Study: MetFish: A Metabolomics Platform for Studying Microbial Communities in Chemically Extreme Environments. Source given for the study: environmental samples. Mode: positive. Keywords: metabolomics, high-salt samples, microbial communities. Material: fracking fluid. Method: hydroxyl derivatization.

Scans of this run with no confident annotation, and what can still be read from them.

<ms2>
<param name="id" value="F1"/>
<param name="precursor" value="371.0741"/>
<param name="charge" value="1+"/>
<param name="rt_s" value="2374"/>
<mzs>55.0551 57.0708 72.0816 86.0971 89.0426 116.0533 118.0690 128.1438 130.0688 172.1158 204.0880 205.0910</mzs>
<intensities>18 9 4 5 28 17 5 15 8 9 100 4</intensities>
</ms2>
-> Fragments with one fitting formula: 128.1438 C8H18N+, 86.0971 C5H12N+, 57.0708 C4H9+, 55.0551 C4H7+. No confident formula. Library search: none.

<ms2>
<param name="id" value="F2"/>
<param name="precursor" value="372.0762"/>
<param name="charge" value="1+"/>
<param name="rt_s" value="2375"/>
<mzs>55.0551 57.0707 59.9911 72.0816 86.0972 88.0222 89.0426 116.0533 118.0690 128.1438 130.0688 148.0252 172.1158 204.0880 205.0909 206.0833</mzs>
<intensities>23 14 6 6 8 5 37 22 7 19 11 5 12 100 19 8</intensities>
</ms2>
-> Fragments with one fitting formula: 128.1438 C8H18N+, 86.0972 C5H12N+, 72.0816 C4H10N+, 57.0707 C4H9+, 55.0551 C4H7+. Tentative formulas, best first: C15H18NO8S+ (score 0.24, explains 98%). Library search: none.

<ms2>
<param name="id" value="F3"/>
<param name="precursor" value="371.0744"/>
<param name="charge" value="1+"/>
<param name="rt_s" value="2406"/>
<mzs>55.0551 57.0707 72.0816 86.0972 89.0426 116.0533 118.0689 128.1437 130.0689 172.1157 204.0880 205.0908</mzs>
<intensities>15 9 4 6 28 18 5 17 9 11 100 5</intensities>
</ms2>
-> Fragments with one fitting formula: 128.1437 C8H18N+, 86.0972 C5H12N+, 57.0707 C4H9+, 55.0551 C4H7+. No confident formula. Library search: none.

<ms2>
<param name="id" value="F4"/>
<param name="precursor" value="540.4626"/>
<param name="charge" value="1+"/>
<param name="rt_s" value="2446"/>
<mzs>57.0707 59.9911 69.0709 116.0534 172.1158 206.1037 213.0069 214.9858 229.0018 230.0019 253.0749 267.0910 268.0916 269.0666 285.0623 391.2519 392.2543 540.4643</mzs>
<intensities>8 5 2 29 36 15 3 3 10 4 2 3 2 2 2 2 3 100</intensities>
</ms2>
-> Fragments with one fitting formula: 69.0709 C5H9+, 57.0707 C4H9+. No confident formula. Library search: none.

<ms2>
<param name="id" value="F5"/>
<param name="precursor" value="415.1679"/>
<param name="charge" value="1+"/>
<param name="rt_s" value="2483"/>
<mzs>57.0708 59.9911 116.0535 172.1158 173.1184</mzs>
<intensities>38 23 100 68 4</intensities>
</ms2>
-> Tentative formulas, best first: C22H27N2O4S+ (score 0.61, explains 89%). If right, neutral C22H26N2O4S, [M+H]+. If C22H27N2O4S+: fragments: 172.1158 C9H18NS+, 116.0535 C5H10NS+, 59.9911 CH2NS+, 57.0708 C4H9+. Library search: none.

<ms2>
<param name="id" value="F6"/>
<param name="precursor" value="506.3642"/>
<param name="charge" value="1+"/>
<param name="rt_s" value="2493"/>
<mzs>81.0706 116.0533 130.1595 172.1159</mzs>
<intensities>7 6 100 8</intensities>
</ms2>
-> Fragments with one fitting formula: 130.1595 C8H20N+, 81.0706 C6H9+. Tentative formulas, best first: C30H52NO3S+ (score 0.12, explains 92%). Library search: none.

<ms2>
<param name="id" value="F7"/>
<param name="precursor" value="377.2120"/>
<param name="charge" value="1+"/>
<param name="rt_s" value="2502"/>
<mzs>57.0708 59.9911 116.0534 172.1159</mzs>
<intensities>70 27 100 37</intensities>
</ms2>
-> Ion formula probably C18H37N2S3+. Estimated probability 0.67.
Fragment ions: 57.0708 = C4H9+; 59.9911 = CH2NS+; 116.0534 = C5H10NS+; 172.1159 = C9H18NS+
Structure candidates for C18H36N2S3 [M+H]+, most likely first: dibutylcarbamothioyl N,N-dibutylcarbamodithioate, CCCCN(CCCC)C(=S)SC(=S)N(CCCC)CCCC, p=30%; CC(C)CN(CC(C)C)C(=S)SC(=S)N(CC(C)C)CC(C)C, p=13%; other, p=57%

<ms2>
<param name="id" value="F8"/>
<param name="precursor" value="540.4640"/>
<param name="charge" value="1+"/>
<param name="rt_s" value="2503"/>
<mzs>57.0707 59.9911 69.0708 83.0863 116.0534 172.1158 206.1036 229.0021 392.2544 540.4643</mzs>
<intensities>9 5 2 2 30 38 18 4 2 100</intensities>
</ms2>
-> Tentative formulas, best first: C33H66NS2+ (score 0.74, explains 81%). If C33H66NS2+: main product ions: 206.1036 C9H20NS2+, 172.1158 C9H18NS+, 116.0534 C5H10NS+, 83.0863 C6H11+, 69.0708 C5H9+, 59.9911 CH2NS+, 57.0707 C4H9+. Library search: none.

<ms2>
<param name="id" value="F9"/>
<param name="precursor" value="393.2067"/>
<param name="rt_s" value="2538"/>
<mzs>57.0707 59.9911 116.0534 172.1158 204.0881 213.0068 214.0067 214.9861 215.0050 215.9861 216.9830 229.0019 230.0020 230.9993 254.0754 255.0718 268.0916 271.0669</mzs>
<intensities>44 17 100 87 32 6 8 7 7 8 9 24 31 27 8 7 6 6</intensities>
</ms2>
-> Likely formula C18H36N2OS3 ([M+H]+, ion C18H37N2OS3+). A better scan would help confirm this. Estimated probability 0.83.
Fragment ions: 57.0707 = C4H9+; 59.9911 = CH2NS+; 116.0534 = C5H10NS+; 172.1158 = C9H18NS+; 204.0881 = C9H18NS2+
Structure candidates for C18H36N2OS3 [M+H]+, most likely first: CCCCN(CCCC)C(=O)SSC(=S)N(CCCC)CCCC (in silico), p=13%; other, p=87%

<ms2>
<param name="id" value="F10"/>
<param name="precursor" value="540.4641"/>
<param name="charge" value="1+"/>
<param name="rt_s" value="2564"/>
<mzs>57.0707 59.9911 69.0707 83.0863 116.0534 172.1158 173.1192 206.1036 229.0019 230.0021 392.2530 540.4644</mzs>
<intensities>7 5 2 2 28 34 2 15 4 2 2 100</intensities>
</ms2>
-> Fragments with one fitting formula: 83.0863 C6H11+, 69.0707 C5H9+, 57.0707 C4H9+. No confident formula. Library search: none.

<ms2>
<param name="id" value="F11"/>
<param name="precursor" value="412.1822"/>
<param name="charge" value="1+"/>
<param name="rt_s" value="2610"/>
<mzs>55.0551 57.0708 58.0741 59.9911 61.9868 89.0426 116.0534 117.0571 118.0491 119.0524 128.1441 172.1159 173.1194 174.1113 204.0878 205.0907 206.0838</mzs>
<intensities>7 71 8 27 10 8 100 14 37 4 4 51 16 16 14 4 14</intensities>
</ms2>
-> Fragments with one fitting formula: 118.0491 C4H8NO3+, 57.0708 C4H9+, 55.0551 C4H7+. No confident formula. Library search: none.

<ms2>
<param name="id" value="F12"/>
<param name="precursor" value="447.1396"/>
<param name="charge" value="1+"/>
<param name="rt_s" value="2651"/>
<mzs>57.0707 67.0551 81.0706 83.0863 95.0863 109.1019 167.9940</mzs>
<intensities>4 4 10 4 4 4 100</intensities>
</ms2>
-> Fragments with one fitting formula: 81.0706 C6H9+. Tentative formulas, best first: C22H27N2O4S2+ (score 0.11, explains 80%). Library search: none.

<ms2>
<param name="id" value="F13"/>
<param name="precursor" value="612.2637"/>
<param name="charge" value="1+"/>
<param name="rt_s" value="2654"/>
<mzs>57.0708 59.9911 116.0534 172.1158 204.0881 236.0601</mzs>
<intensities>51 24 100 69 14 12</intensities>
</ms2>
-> Fragments with one fitting formula: 57.0708 C4H9+. Tentative formulas, best first: C33H42NO8S+ (score 0.10, explains 100%). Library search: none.
